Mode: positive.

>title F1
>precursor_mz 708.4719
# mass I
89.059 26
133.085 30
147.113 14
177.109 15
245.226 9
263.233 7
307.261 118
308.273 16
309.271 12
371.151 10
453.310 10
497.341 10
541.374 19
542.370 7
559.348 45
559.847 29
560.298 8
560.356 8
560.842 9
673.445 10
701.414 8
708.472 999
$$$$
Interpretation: Small ions: 133.085 C6H13O3+, 89.059 C4H9O2+. Possible markers: 133.085 (polyethylene glycol unit), 89.059 (polyethylene glycol unit). No confident formula. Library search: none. It comes off at 9.6 min.

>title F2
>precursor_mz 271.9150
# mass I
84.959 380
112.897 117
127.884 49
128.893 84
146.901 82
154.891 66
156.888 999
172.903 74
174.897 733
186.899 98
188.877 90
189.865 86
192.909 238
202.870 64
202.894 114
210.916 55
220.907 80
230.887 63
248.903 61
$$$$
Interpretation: Reads as inorganic or metal-containing ion. It comes off at 12.5 min.

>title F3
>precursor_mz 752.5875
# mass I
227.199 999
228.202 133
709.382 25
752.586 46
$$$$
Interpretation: Likely CCCCCCCCCCCC(=O)OCCOCCOCCOCCOCCOCCOCCOCCOC(=O)CCCCCCCCCCC or a close isomer (C40H78O11, [M+NH4]+). It comes off at 9.9 min.
Annotated peaks: 227.199 C14H27O2+; 752.586 C40H82NO11+ (precursor)
Chance of each structure for C40H78O11 [M+NH4]+: CCCCCCCCCCCC(=O)OCCOCCOCCOCCOCCOCCOCCOCCOC(=O)CCCCCCCCCCC: 79%; other: 21%

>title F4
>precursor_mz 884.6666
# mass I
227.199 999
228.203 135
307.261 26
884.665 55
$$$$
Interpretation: Likely CCCCCCCCCCCC(=O)OCCOCCOCCOCCOCCOCCOCCOCCOCCOCCOCCOC(=O)CCCCCCCCCCC or a close isomer (C46H90O14, [M+NH4]+). Likely class: Glycerolipids. It comes off at 9.7 min.
Annotated peaks: 227.199 C14H27O2+; 884.665 C46H94NO14+ (precursor)
Chance of each structure for C46H90O14 [M+NH4]+: CCCCCCCCCCCC(=O)OCCOCCOCCOCCOCCOCCOCCOCCOCCOCCOCCOC(=O)CCCCCCCCCCC: 79%; other: 21%

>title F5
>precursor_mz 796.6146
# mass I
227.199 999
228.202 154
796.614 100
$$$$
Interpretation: [M+NH4]+ of C42H82O12; a weak lead is CCCCCCCCCCCC(=O)OCCOCCOCCOCCOCCOCCOCCOCCOCCOC(=O)CCCCCCCCCCC or something close to it. It comes off at 9.8 min.
Annotated peaks: 227.199 C14H27O2+; 796.614 C42H86NO12+ (precursor)
Chance of each structure for C42H82O12 [M+NH4]+: CCCCCCCCCCCC(=O)OCCOCCOCCOCCOCCOCCOCCOCCOCCOC(=O)CCCCCCCCCCC: 57%; CCCCCCCCCCCCCC(=O)OCCOCCOCCOCCOCCOCCOCCOCCOCCOC(=O)CCCCCCCCC (in silico): 3%; other: 40%

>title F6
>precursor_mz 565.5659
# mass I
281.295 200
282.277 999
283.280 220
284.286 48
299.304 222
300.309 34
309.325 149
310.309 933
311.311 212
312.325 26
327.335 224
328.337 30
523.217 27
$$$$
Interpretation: Best ion formula, uncertain: C36H73N2O2+. The call may need more than this one scan. It comes off at 10.4 min.

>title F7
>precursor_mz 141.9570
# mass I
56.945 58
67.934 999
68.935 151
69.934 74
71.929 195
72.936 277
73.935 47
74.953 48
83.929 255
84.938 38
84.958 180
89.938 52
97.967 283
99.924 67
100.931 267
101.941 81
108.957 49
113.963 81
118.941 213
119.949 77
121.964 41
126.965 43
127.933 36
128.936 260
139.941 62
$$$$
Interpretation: Reads as inorganic or metal-containing ion. It comes off at 12.4 min.

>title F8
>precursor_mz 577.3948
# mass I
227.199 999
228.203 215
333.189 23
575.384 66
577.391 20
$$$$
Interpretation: Best ion formula, uncertain: C30H57O10+. This scan alone may not settle the call. It comes off at 9.5 min.
Annotated peaks: 227.199 C14H27O2+; 577.391 C30H57O10+ (precursor)
Chance of each structure for C30H56O10 [M+H]+: C=C(C)C(=O)OCCOCCOCCOCCOCCOCCOCCOC(=O)CCCCCCCCCCC: 9%; CCCCCCCCCCCC(O)CC(=O)OC(CCCCCCC)CC(=O)OC1OC(CO)C(O)C(O)C1O: 3%; other: 88%

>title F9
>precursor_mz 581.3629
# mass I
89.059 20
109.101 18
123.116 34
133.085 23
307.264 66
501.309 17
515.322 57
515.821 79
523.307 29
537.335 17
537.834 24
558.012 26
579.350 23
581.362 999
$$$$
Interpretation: Small ions: 133.085 C6H13O3+, 123.116 C9H15+, 89.059 C4H9O2+. Possible markers: 133.085 (polyethylene glycol unit), 89.059 (polyethylene glycol unit). No confident formula. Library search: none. It comes off at 7.9 min.

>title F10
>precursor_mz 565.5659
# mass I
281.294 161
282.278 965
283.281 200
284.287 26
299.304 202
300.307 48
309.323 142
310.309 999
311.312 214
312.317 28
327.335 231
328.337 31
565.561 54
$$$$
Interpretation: Composition C36H73N2O2+; not identified further. It comes off at 10.4 min.

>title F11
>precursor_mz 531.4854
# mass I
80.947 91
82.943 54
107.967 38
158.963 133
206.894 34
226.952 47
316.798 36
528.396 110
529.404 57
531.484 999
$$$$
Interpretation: Composition C32H64N2NaO2+; not identified further. This ion alone may not settle the call. It comes off at 10.8 min.

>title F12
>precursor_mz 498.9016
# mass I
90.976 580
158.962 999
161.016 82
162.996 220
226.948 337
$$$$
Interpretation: Reads as inorganic or metal-containing ion. It comes off at 11.8 min.

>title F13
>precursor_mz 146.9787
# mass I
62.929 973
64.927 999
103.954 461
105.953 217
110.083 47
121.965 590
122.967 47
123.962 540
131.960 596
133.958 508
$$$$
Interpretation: Reads as inorganic or metal-containing ion. It comes off at 12.1 min.

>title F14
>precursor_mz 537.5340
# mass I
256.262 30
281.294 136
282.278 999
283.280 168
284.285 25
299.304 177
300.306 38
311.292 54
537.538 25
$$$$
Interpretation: Composition C34H69N2O2+; not identified further. It comes off at 11.8 min.

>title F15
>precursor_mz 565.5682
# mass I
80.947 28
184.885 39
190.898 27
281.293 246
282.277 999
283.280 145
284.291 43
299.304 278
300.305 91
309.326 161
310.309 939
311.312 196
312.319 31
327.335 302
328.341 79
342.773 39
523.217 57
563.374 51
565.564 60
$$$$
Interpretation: Likely N-[2-(hexadecanoylamino)ethyl]octadecanamide, CCCCCCCCCCCCCCCCCC(=O)NCCNC(=O)CCCCCCCCCCCCCCC or a close isomer (C36H72N2O2, [M+H]+). Likely class: Fatty Acyls. It comes off at 10.4 min.
Annotated peaks: 281.293 C18H37N2+; 282.277 C18H36NO+; 284.291 C18H38NO+; 299.304 C18H39N2O+; 327.335 C20H43N2O+; 565.564 C36H73N2O2+ (precursor)
Chance of each structure for C36H72N2O2 [M+H]+: N-[2-(hexadecanoylamino)ethyl]octadecanamide, CCCCCCCCCCCCCCCCCC(=O)NCCNC(=O)CCCCCCCCCCCCCCC: 73%; other: 27%

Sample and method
Source given for the study: Marine Sediment
MS platform: impact
Material: marine reef sediment
Method: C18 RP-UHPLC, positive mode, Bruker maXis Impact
Extract: 50% methanol
Study: SEED Sediment Samples Dec 2018
